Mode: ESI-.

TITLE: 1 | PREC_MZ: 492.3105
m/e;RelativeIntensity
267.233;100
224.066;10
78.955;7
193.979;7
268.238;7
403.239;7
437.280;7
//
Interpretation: A weak lead: LPE 19:1, C24H48NO7P, [M-H]-. A better scan would help confirm this. Retention 187 s.
Assigned peaks: 403.239 = C24H36O3P- | 267.233 = C17H31O2-

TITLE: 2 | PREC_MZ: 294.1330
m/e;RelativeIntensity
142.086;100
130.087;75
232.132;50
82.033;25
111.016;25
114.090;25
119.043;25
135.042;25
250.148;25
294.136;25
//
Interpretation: Ion C15H20NO5-, likely [M-H]- of C15H21NO5; structure open. Likely class: Carboxylic acids and derivatives. Retention 191 s.
Structure candidates for C15H21NO5 [M-H]-, most likely first: CC(C)CC(NC(Cc1ccc(O)cc1)C(=O)O)C(=O)O (0.11) | CCC(C)C(NC(Cc1ccc(O)cc1)C(=O)O)C(=O)O (0.05) | other (0.84)
Assigned peaks: 294.136 = C15H20NO5- precursor | 232.132 = C14H18NO2- | 142.086 = C7H12NO2- | 130.087 = C6H12NO2-

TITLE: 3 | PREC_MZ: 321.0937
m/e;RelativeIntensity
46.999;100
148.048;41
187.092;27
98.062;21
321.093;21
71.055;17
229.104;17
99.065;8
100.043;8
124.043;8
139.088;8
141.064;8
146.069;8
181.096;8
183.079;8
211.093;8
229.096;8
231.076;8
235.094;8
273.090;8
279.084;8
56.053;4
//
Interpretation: The ion is C12H21N2O4S2-. Retention 190 s.

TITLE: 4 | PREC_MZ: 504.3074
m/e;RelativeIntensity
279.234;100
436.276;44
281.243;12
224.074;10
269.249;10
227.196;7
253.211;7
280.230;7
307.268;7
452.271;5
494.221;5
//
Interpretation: Tentative composition C25H47NO7P-. Retention 186 s.
Assigned peaks: 280.230 = C17H30NO2- | 279.234 = C18H31O2- | 269.249 = C17H33O2-

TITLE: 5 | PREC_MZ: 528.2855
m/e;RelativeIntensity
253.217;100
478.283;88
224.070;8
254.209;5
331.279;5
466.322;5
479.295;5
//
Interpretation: Likely the lipid LPC 16:1 (C24H48NO7P, [M+Cl]-). Retention 189 s.
Assigned peaks: 253.217 = C16H29O2-

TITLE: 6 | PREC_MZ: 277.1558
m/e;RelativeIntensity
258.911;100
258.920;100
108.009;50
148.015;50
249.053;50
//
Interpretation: The ion is C15H21N2O3-. A better scan would help confirm this. Much of the strong signal is not assigned to this ion. The spectrum may be mixed. Retention 189 s.

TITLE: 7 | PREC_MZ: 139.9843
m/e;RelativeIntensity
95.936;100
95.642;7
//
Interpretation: Ion C2H6NO2S2-, likely [M-H]- of C2H7NO2S2; structure open. A better scan would help confirm this. Retention 191 s.
Structure candidates for C2H7NO2S2 [M-H]-, most likely first: [hydroxysulfonothioyl(methyl)amino]methane, CN(C)S(=O)(O)=S (0.46) | Thiotaurine, NCCS(=O)(O)=S (0.11) | (hydroxysulfonothioylamino)ethane, CCNS(=O)(O)=S (0.04) | other (0.39)

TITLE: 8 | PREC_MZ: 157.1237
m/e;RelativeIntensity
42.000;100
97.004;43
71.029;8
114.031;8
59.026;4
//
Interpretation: Ion C9H17O2-, likely [M-H]- of C9H18O2; structure open. Much of the strong signal is not assigned to this ion. The spectrum may be mixed. Retention 186 s.

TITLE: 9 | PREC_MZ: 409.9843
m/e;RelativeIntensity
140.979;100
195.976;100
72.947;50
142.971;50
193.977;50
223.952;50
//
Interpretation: Reads as inorganic or metal-containing ion. The spectrum may be mixed. Retention 187 s.

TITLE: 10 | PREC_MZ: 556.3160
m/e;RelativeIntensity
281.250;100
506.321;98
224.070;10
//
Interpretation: A weak lead: LPC 18:1, C26H52NO7P, [M+Cl]-. Retention 185 s.
Assigned peaks: 281.250 = C18H33O2-

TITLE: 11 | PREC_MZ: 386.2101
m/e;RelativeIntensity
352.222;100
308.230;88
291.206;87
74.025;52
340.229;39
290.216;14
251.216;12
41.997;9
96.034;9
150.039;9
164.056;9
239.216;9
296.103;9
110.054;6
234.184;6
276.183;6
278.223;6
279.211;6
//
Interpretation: Ion C18H32N3O4S-, likely [M-H]- of C18H33N3O4S; structure open. Likely class: Carboxylic acids and derivatives. A better scan would help confirm this. Retention 191 s.
Assigned peaks: 352.222 = C18H30N3O4- | 291.206 = C17H27N2O2- | 290.216 = C15H32NO2S- | 278.223 = C16H28N3O- | 150.039 = C8H8NS- | 74.025 = C2H4NO2- | 41.997 = CNO-

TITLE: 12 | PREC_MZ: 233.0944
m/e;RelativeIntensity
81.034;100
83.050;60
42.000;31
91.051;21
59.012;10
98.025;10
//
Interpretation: Candidate ion formulas, none certain: C12H13N2O3- (91% of fragment height); C9H17N2O3S- (91% of fragment height). The first would be C12H14N2O3 as [M-H]-. Assuming C12H13N2O3-: assigned ions: 98.025 C4H4NO2-, 91.051 C2H7N2O2-, 83.050 C5H7O-, 81.034 C5H5O-, 42.000 CNO-. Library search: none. Retention 186 s.

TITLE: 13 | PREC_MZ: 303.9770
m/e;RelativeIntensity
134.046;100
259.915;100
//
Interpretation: Tentative composition C16H3NO4P-. Possibly formed in the source. Much of the strong signal is not assigned to this ion. The spectrum may be mixed. Retention 187 s.

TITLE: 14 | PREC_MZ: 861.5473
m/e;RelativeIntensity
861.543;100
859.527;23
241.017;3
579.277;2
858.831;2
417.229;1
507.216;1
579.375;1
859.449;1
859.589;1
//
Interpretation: Tentative composition C45H82O13P-. A better scan would help confirm this. Retention 188 s.

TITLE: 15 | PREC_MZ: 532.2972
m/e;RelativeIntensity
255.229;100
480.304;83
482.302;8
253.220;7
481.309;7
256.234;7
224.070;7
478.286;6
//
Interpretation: Tentative composition C24H50ClNO7P-. The selected precursor is its M+2 isotope peak. Retention 188 s.

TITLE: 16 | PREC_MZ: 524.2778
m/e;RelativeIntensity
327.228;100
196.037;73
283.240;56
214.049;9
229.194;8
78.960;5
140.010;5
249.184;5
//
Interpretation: Ion C27H43NO7P-, likely [M-H]- of C27H44NO7P; structure open. Likely class: Glycerophospholipids. Retention 190 s.
Assigned peaks: 283.240 = C21H31- | 249.184 = C16H25O2- | 229.194 = C17H25- | 196.037 = C5H11NO5P- | 78.960 = O3P-

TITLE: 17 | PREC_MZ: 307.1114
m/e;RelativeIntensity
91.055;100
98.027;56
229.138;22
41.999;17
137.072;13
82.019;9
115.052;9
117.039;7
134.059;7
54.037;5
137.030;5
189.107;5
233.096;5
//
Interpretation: Likely benzylpenilloic acid, CC1(C)SC(CNC(=O)Cc2ccccc2)NC1C(=O)O (C15H20N2O3S, [M-H]-). Retention 186 s.
Structure candidates for C15H20N2O3S [M-H]-, most likely first: benzylpenilloic acid, CC1(C)SC(CNC(=O)Cc2ccccc2)NC1C(=O)O (0.70) | other (0.30)
Assigned peaks: 137.072 = C7H9N2O- | 117.039 = C5H9OS- | 115.052 = C4H7N2O2- | 91.055 = C7H7- (piece *Cc1ccccc1) | 41.999 = CNO- cyanate

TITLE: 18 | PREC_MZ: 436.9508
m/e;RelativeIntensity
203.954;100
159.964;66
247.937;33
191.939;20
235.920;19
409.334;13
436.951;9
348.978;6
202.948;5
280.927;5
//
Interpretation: Reads as inorganic or metal-containing ion. Retention 191 s.

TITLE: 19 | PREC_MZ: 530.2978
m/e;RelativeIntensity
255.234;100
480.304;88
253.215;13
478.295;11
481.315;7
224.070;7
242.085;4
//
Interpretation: A weak lead: LPC 16:0, C24H50NO7P, [M+Cl]-. Retention 188 s.
Assigned peaks: 255.234 = C16H31O2- | 253.215 = C16H29O2-

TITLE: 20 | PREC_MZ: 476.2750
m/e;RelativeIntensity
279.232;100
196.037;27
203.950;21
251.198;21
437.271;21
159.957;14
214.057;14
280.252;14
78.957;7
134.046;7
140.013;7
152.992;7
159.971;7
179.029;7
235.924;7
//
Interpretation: A weak lead: LPE 18:2, C23H44NO7P, [M-H]-. Retention 188 s.
Assigned peaks: 437.271 = C21H42O7P- | 279.232 = C18H31O2- | 196.037 = C5H11NO5P- | 134.046 = C4H8NO4-

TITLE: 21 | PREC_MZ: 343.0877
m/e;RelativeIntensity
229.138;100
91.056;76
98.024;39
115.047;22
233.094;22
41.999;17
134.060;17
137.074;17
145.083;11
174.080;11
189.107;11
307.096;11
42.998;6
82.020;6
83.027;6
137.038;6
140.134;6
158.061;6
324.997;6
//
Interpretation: The ion is C15H20ClN2O3S-. This ion alone may not settle the call. Retention 186 s.
Assigned peaks: 189.107 = C8H17N2OS- | 158.061 = C10H8NO- | 134.060 = C8H8NO- | 98.024 = C4H4NO2- | 91.056 = C7H7- | 41.999 = CNO-

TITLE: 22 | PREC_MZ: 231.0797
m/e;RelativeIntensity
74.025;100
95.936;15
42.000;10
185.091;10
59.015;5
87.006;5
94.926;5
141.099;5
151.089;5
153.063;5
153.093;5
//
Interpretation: Ion C9H15N2O3S-, likely [M-H]- of C9H16N2O3S; structure open. Likely class: Carboxylic acids and derivatives. Retention 192 s.
Structure candidates for C9H16N2O3S [M-H]-, most likely first: CCCC1NC(C(=O)NCC(=O)O)CS1 (in silico) (0.09) | CC(C)C1NC(C(=O)NCC(=O)O)CS1 (in silico) (0.05) | CC1NC(C(=O)NCC(=O)O)C(C)(C)S1 (in silico) (0.03) | other (0.83)
Assigned peaks: 153.093 = C9H13O2- | 74.025 = C2H4NO2- | 59.015 = C2H3O2- | 42.000 = CNO-

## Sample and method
Organism or sample type: Homo sapiens
Instrument: ABI Sciex 6600 TripleTOF
Study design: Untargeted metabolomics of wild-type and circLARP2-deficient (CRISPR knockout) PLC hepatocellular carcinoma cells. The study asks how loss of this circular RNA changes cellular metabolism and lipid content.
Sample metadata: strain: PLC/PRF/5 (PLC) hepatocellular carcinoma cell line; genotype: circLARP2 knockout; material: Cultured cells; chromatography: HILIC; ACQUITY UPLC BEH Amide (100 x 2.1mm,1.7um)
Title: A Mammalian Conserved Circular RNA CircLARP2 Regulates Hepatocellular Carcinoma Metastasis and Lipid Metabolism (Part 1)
